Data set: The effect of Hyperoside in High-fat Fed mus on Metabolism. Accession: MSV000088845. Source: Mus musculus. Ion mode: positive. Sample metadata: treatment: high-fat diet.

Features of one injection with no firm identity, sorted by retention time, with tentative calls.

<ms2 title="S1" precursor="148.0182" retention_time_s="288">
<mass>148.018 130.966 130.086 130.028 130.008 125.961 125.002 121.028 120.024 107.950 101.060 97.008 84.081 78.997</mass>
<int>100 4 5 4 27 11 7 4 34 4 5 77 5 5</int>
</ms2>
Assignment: Neutral losses: H2O to 130.008, CO to 120.024.

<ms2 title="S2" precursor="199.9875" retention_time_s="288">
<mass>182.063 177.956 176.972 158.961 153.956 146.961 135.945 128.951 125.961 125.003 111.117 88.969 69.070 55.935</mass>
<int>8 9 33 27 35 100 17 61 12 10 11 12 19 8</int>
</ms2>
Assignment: Likely inorganic or metal-containing ion.

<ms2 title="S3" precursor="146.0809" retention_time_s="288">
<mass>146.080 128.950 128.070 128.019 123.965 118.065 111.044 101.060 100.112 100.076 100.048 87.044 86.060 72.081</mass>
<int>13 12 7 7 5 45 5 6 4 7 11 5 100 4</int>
<assignment>"precursor" "" "C6H10NO2+ loss of H2O" "" "" "" "C6H7O2+ loss of H2O + NH3" "C5H9O2+ loss of CH3NO" "" "C5H10NO+ loss of CH2O2" "" "C4H7O2+ loss of C2H5NO" "C4H8NO+ loss of C2H4O2" "C4H10N+ loss of C2H2O3"</assignment>
</ms2>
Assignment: Tentatively 4-acetamidobutanoate, CC(=O)NCCCC(=O)O (C6H11NO3, [M+H]+).
Structure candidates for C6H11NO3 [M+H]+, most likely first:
0.64 4-acetamidobutanoate, CC(=O)NCCCC(=O)O
0.36 other

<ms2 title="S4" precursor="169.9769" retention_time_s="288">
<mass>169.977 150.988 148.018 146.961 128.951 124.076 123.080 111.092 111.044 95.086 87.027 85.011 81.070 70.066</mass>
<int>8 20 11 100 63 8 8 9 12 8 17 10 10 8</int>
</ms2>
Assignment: Reads as iron adduct ion (FeC4H6N2O2+).

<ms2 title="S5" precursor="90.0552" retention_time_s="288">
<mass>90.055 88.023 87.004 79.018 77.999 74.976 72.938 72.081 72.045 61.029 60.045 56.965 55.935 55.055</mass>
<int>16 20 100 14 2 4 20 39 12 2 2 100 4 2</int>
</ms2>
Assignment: Neutral losses: H2O to 72.045.

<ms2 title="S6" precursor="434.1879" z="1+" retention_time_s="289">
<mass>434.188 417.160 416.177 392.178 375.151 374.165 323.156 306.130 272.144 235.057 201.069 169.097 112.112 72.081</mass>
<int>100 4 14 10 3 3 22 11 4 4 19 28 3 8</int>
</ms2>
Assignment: Neutral losses: C2H2O to 392.178. Low-mass fragments fit 169.097 C8H13N2O2+, 112.112 C7H14N+, 72.081 C4H10N+. Formula candidates: C17H32N5O4S2+, score 0.13.

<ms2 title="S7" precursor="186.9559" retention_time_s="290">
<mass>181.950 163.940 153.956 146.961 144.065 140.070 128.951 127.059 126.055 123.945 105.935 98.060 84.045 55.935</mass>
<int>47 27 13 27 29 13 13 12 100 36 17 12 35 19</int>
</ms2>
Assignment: Reads as iron adduct ion (FeC4H5NO4+).

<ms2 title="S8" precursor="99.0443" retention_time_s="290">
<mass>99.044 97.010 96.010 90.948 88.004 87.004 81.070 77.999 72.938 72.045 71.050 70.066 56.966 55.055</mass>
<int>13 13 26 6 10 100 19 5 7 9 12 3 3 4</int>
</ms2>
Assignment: Ion formula probably C5H7O2+. Some main peaks are unassigned, so the spectrum may be mixed.

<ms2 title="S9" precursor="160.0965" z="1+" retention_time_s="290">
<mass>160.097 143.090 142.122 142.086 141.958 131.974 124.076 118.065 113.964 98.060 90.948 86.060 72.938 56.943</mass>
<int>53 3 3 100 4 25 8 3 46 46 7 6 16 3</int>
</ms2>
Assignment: Neutral losses: H2O to 142.086. Low-mass fragments fit 142.086 C7H12NO2+, 98.060 C5H8NO+, 86.060 C4H8NO+.

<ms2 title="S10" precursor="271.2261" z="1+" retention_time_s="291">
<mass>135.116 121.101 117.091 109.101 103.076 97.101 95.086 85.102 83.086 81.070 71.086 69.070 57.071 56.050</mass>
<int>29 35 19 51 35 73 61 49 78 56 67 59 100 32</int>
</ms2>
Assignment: Low-mass fragments fit 117.091 C6H13O2+, 109.101 C8H13+, 103.076 C5H11O2+, 97.101 C7H13+, 95.086 C7H11+, 85.102 C6H13+, 83.086 C6H11+, 81.070 C6H9+, 69.070 C5H9+.

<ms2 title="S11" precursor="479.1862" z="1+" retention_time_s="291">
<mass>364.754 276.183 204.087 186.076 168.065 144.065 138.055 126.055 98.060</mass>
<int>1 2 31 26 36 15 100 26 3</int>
<assignment>"" "" "C8H14NO5+" "C8H12NO4+" "C8H10NO3+" "C6H10NO3+" "C7H8NO2+" "C6H8NO2+" ""</assignment>
</ms2>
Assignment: [M+H-H2O]+ of C19H32N2O13; probably (NAG)(NAM)-None, CC(=O)NC1C(OC2C(CO)OC(O)C(NC(C)=O)C2OC(C)C(=O)O)OC(CO)C(O)C1O or a near isomer. Likely class: Organooxygen compounds.
Structure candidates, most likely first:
0.24 (NAG)(NAM)-None, CC(=O)NC1C(OC2C(CO)OC(O)C(NC(C)=O)C2OC(C)C(=O)O)OC(CO)C(O)C1O as [M+H-H2O]+
0.07 (NAG)(anNAM)-None, CC(=O)NC1C(OC2C3COC(O3)C(NC(C)=O)C2OC(C)C(=O)O)OC(CO)C(O)C1O as [M+H]+
0.07 beta-MurNAc-(1->4)-GlcpNAc, CC(=O)NC1C(O)OC(CO)C(OC2OC(CO)C(O)C(OC(C)C(=O)O)C2NC(C)=O)C1O as [M+H-H2O]+
0.03 CC(=O)NC1C(OC(=O)C(C)OC2C(O)C(CO)OC(O)C2NC(C)=O)OC(CO)C(O)C1O as [M+H-H2O]+
0.59 other

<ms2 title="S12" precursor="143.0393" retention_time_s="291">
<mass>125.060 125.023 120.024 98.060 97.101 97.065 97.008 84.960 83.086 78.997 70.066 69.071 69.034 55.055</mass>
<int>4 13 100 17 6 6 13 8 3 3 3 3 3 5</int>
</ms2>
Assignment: Low-mass fragments fit 98.060 C5H8NO+, 97.065 C6H9O+.

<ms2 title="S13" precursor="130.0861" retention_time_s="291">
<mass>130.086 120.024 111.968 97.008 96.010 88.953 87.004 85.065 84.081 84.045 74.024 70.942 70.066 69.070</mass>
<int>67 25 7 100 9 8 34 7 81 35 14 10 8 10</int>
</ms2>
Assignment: The ion is C6H12NO2+.

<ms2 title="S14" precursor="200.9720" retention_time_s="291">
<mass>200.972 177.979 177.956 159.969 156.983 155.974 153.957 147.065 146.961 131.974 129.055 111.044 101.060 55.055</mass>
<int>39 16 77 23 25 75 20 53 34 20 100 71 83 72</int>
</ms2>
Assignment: Neutral losses: CO2 to 156.983.

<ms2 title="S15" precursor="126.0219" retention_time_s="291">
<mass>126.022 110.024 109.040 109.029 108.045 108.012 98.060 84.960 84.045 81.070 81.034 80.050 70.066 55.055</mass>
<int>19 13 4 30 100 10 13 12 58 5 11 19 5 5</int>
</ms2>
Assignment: Ion formula probably C2H8NO3S+. Some main peaks are unassigned, so the spectrum may be mixed.

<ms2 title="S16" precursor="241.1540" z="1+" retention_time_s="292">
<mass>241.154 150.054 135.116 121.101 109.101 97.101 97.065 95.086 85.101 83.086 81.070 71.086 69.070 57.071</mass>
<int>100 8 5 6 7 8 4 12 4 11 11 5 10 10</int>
<assignment>"precursor" "" "C10H15+" "C9H13+" "C8H13+" "C7H13+" "C6H9O+" "C7H11+" "C6H13+" "C6H11+" "C6H9+" "C5H11+" "C5H9+" "C4H9+"</assignment>
</ms2>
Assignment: Ion formula probably C12H21N2O3+.

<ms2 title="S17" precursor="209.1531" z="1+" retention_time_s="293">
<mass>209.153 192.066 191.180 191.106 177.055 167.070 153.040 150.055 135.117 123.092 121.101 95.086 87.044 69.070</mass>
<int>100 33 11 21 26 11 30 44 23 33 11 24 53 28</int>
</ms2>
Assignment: Low-mass fragments fit 135.117 C10H15+, 121.101 C9H13+, 95.086 C7H11+, 87.044 C4H7O2+.

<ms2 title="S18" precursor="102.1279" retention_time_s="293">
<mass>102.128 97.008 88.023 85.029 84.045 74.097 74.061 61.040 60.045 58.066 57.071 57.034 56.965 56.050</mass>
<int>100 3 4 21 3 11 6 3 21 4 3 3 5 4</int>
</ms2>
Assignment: Ion C6H16N+, likely [M+H]+ of C6H15N; structure open.

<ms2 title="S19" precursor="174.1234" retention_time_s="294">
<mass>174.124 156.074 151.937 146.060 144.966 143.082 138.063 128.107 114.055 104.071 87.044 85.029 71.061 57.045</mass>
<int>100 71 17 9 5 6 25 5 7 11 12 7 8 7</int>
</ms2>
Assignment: Ion formula probably C7H16N3O2+. The call may need more than this one scan.

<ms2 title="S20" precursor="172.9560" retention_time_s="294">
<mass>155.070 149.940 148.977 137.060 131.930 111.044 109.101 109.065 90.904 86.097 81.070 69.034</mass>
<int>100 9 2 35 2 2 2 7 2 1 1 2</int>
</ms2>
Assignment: Unassigned.

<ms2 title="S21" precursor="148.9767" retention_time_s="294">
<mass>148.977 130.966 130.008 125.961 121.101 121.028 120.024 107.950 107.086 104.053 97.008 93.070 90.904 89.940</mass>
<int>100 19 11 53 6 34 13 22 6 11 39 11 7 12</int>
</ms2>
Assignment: Reads as iron adduct ion (FeC2H7NO3+).

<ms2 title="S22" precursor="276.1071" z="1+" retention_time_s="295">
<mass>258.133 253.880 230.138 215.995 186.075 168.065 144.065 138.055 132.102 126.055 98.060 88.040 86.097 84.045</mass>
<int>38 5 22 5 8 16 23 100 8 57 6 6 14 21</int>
<assignment>"" "" "" "" "C8H12NO4+ loss of C3H6O3" "C8H10NO3+" "C6H10NO3+" "C7H8NO2+" "C6H14NO2+" "C6H8NO2+" "C5H8NO+" "C3H6NO2+" "C5H12N+" "C4H6NO+"</assignment>
</ms2>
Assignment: [M+H-H2O]+ of C11H19NO8; probably N-Acetylmuramic Acid, CC(=O)NC1C(O)OC(CO)C(O)C1OC(C)C(=O)O or a near isomer. Likely class: Organooxygen compounds.
Structure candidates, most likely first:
0.34 N-Acetylmuramic Acid, CC(=O)NC1C(O)OC(CO)C(O)C1OC(C)C(=O)O as [M+H-H2O]+
0.17 CC(O)=NC1C2OCC(O2)C(O)C1OC(C)C(=O)O as [M+H]+
0.49 other

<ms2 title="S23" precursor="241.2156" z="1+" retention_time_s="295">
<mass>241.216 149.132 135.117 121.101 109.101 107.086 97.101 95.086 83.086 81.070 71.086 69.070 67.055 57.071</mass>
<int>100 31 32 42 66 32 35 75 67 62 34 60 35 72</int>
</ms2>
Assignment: Low-mass fragments fit 109.101 C8H13+, 97.101 C7H13+, 95.086 C7H11+, 83.086 C6H11+, 81.070 C6H9+, 69.070 C5H9+.

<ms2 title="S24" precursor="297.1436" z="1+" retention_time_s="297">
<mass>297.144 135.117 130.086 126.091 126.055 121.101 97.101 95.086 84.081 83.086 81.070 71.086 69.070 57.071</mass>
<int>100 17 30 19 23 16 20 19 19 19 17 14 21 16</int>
<assignment>"precursor" "C10H15+" "C6H12NO2+" "C7H12NO+" "C6H8NO2+" "C9H13+" "C7H13+" "C7H11+" "C5H10N+" "C6H11+" "C6H9+" "C5H11+" "C5H9+" "C4H9+"</assignment>
</ms2>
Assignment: Ion formula probably C14H21N2O5+. The call may need more than this one scan.
Structure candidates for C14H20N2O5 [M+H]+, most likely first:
0.06 CC(=O)NC(CCCCn1cc(O)c(=O)cc1C)C(=O)O (in silico)
0.04 CC(=O)NC(CCCCn1ccc(=O)c(O)c1C)C(=O)O (in silico)
0.90 other

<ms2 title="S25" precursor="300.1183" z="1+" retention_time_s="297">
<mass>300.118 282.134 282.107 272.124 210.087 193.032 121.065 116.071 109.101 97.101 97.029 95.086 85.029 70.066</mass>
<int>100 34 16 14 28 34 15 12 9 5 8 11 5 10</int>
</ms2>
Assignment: Neutral losses: CO to 272.124. Low-mass fragments fit 121.065 C8H9O+, 116.071 C5H10NO2+, 97.101 C7H13+, 97.029 C5H5O2+, 95.086 C7H11+, 85.029 C4H5O2+.

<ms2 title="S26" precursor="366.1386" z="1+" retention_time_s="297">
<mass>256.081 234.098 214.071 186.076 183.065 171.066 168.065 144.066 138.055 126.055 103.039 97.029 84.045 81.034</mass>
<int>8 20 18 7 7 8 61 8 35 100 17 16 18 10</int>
<assignment>"C11H14NO6+" "C9H16NO6+" "C9H12NO5+" "C8H12NO4+" "C9H11O4+" "C8H11O4+" "C8H10NO3+" "C6H10NO3+" "C7H8NO2+" "C6H8NO2+" "C4H7O3+" "C5H5O2+" "C4H6NO+" "C5H5O+"</assignment>
</ms2>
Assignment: Ion C14H24NO10+, likely [M+H]+ of C14H23NO10; structure open.

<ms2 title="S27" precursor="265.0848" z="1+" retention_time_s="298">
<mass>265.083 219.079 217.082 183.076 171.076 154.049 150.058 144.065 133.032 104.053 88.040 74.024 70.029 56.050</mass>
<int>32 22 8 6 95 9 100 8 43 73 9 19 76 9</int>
<assignment>"precursor" "C8H15N2O3S+ loss of CH2O2" "C8H13N2O5+ loss of CH4S" "C8H11N2O3+ loss of CH6O2S" "C7H11N2O3+ loss of C2H6O2S" "C7H8NO3+" "C5H12NO2S+" "C6H10NO3+" "C5H9O2S+" "C4H10NS+" "C3H6NO2+" "C2H4NO2+" "C3H4NO+" "C3H6N+"</assignment>
</ms2>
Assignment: [M+H]+ of C9H16N2O5S, probably CSCCC(NC(=O)CC(N)C(=O)O)C(=O)O.
Structure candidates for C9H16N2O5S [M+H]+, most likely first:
0.78 CSCCC(NC(=O)CC(N)C(=O)O)C(=O)O
0.22 other

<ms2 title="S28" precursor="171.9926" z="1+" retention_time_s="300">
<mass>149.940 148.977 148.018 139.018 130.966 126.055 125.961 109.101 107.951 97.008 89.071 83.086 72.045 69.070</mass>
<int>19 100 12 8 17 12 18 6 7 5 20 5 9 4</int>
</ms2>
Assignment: Unassigned.

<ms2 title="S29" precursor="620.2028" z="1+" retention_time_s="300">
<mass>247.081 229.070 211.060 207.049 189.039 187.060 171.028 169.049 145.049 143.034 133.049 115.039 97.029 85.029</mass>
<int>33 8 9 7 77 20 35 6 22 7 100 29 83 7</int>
<assignment>"C10H15O7+" "C10H13O6+" "C10H11O5+" "C7H11O7+" "C7H9O6+" "C8H11O5+" "C7H7O5+" "C8H9O4+" "C6H9O4+" "C6H7O4+" "C5H9O4+" "C5H7O3+" "C5H5O2+" "C4H5O2+"</assignment>
</ms2>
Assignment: Ion C22H38NO19+, likely [M+NH4]+ of C22H34O19; structure open. Likely class: Organooxygen compounds.
Structure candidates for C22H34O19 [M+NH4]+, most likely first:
0.43 Ribocitrin, O=C(O)CCC(CC(=O)O)(OC1OC(CO)C(OC2OC(CO)C(O)C2OC2OC(CO)C(O)C2O)C1O)C(=O)O
0.11 O=C(O)CCC(CC(=O)O)(OC1OC(CO)C(OC2OC(CO)C(O)C2O)C1OC1OC(CO)C(O)C1O)C(=O)O
0.46 other
